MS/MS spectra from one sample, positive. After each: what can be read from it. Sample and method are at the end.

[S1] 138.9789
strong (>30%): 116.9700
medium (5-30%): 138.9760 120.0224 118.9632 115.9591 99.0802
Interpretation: Reads as inorganic or metal-containing ion. (p = 0.80). tR 14.7 min.

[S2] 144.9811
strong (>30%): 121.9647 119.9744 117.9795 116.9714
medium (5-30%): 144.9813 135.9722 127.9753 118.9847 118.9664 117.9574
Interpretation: Reads as inorganic or metal-containing ion. (p = 0.80). tR 14.8 min.

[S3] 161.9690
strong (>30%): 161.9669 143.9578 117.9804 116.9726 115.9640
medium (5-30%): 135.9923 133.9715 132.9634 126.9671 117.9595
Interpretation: Reads as inorganic or metal-containing ion. (p = 0.80). tR 14.8 min.

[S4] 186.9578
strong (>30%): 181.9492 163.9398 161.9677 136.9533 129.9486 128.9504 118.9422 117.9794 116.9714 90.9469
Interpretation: Reads as inorganic or metal-containing ion. (p = 0.65). tR 15.0 min.

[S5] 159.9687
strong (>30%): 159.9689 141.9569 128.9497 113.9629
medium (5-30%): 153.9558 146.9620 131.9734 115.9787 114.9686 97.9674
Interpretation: Reads as inorganic or metal-containing ion. (p = 0.80). tR 14.9 min.

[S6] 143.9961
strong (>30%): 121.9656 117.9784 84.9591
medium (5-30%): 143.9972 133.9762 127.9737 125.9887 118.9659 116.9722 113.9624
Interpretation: Reads as inorganic or metal-containing ion. (p = 0.80). tR 14.8 min.

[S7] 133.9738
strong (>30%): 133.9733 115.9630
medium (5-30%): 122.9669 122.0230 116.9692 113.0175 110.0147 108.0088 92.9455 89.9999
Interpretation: Reads as inorganic or metal-containing ion. (p = 0.80). tR 14.8 min.

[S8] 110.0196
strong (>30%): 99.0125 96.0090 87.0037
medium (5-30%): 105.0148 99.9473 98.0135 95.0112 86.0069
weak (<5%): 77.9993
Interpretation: Probably not a sample metabolite as such: magnesium adduct ion, MgC2H7O2Na+. A better scan would help confirm this. (p = 0.79). tR 14.9 min.

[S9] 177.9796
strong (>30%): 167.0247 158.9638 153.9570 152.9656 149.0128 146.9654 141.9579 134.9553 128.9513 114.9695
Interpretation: Reads as inorganic or metal-containing ion. (p = 0.65). tR 14.9 min.

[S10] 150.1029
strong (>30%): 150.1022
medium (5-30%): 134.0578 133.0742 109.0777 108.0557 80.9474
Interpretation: Ion formula probably C8H12N3+. A better scan would help confirm this. tR 14.6 min.

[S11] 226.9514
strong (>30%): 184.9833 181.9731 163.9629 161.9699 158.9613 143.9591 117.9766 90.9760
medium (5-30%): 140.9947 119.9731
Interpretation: Reads as inorganic or metal-containing ion. (p = 0.80). tR 14.7 min.

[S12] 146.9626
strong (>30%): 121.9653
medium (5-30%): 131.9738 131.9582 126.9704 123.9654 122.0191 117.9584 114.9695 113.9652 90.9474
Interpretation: Reads as inorganic or metal-containing ion. (p = 0.65). tR 15.0 min.

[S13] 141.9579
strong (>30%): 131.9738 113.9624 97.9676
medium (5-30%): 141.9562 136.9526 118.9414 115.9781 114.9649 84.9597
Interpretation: Reads as inorganic or metal-containing ion. (p = 0.80). tR 14.9 min.

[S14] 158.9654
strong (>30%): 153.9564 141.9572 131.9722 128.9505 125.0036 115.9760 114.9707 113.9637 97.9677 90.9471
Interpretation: Reads as inorganic or metal-containing ion. (p = 0.80). tR 15.0 min.

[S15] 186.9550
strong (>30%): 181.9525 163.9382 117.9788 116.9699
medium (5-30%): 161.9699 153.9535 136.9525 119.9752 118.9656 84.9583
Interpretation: Reads as inorganic or metal-containing ion. A better scan would help confirm this. (p = 0.78). tR 15.0 min.

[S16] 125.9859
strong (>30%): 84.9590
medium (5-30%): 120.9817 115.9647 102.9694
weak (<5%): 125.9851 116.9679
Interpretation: Probably not a sample metabolite as such: calcium adduct ion, CaC3H4NO2+. (p = 0.65). tR 14.8 min.

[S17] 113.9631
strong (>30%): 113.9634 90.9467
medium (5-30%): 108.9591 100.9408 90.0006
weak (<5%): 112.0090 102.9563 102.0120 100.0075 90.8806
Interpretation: Reads as inorganic or metal-containing ion. (p = 0.80). tR 14.8 min.

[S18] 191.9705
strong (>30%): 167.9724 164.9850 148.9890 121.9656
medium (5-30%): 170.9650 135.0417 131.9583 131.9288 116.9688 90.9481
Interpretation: Reads as inorganic or metal-containing ion. (p = 0.65). tR 15.0 min.

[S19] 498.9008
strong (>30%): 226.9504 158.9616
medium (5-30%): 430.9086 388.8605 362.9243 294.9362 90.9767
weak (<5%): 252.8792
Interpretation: Reads as inorganic or metal-containing ion. (p = 0.80). tR 14.6 min.

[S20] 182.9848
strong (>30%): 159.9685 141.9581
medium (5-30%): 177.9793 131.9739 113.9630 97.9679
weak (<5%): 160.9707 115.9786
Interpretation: Reads as inorganic or metal-containing ion. (p = 0.80). tR 14.9 min.

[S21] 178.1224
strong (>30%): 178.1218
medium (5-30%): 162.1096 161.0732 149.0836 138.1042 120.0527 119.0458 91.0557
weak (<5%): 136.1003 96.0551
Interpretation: C11H16NO+; most likely C11H15NO as [M+H]+. No structure assigned. tR 14.6 min.

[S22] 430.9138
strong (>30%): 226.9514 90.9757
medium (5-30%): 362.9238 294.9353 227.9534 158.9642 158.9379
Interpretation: Reads as inorganic or metal-containing ion. (p = 0.80). tR 14.7 min.

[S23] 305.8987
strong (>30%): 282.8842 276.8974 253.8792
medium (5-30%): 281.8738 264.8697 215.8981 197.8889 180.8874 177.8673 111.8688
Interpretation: Reads as inorganic or metal-containing ion. (p = 0.65). tR 15.0 min.

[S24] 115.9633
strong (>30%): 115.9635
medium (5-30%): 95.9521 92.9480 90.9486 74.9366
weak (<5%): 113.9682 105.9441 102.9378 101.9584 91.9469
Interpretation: Reads as inorganic or metal-containing ion. (p = 0.80). tR 14.8 min.

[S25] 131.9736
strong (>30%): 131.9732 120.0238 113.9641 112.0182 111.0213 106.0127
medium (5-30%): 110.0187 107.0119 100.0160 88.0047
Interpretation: Probably not a sample metabolite as such: iron adduct ion, FeC2H6NO2+. A better scan would help confirm this. (p = 0.92). tR 14.8 min.

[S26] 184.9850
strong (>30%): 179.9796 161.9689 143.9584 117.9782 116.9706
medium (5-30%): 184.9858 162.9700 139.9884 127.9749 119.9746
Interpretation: Reads as inorganic or metal-containing ion. (p = 0.80). tR 14.8 min.

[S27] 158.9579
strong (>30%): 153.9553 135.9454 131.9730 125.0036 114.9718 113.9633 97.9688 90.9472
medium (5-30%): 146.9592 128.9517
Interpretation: Reads as inorganic or metal-containing ion. (p = 0.80). tR 15.0 min.

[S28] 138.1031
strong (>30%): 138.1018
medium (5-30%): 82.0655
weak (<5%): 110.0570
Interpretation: Ion formula probably C7H12N3+. A better scan would help confirm this. (p = 0.54). tR 14.6 min.
Assigned peaks: 138.1018 = C7H12N3+ precursor | 82.0655 = C5H8N+ loss of C2H4N2

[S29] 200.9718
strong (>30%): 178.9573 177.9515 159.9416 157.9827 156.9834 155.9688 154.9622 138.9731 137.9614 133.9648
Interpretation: Reads as inorganic or metal-containing ion. (p = 0.65). tR 14.7 min.

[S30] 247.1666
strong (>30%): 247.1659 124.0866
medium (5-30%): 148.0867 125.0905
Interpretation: Ion formula probably C12H19N6+. A better scan would help confirm this. (p = 0.90). tR 14.7 min.
Assigned peaks: 247.1659 = C12H19N6+ precursor | 148.0867 = C8H10N3+ loss of C4H9N3 | 124.0866 = C6H10N3+ loss of C6H9N3

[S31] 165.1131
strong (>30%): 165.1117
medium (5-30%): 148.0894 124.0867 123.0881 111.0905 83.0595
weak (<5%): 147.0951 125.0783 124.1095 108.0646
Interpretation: Composition C8H13N4+; not identified further. A better scan would help confirm this. tR 14.7 min.

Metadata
Source: Mus musculus
Instrument: maXis
Project: CalTech murine model autism study
Accession: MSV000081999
